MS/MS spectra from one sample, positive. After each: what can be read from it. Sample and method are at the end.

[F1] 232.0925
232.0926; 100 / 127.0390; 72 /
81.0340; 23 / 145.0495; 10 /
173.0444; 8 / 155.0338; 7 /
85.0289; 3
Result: Fragments with one fitting formula: 127.0390 C6H7O3+. No formula scored well. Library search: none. RT 0.9 min.

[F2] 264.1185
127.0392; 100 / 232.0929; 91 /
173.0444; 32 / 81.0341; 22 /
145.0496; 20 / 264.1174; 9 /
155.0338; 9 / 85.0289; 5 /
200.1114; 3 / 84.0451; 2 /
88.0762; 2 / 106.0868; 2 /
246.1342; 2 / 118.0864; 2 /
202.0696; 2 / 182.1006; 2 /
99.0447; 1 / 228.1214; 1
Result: Losses from the precursor: CH4O to 232.0929. Fragments with one fitting formula: 145.0496 C6H9O4+, 127.0392 C6H7O3+, 85.0289 C4H5O2+, 81.0341 C5H5O+. No formula scored well. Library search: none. RT 0.9 min.

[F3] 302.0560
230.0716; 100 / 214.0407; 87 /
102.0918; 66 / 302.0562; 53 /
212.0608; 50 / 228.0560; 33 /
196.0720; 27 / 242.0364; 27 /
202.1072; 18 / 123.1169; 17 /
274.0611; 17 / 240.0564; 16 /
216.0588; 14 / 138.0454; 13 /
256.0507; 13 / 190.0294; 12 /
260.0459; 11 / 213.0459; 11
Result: Losses from the precursor: CO to 274.0611, CH2O2 to 256.0507, C2H4O2 to 242.0364, C2H2O3 to 228.0560. Fragments with one fitting formula: 102.0918 C5H12NO+. No formula scored well. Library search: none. RT 0.9 min.

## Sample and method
Source: Pseudo-nitzschia pungens
Acquired on: Q Exactive
Run details: method: Q Exactive, positive mode, top5 DDA; extract: 20% methanol; material: cell extract
Title: Pseudonitzschia Cell Extracts 191228
MassIVE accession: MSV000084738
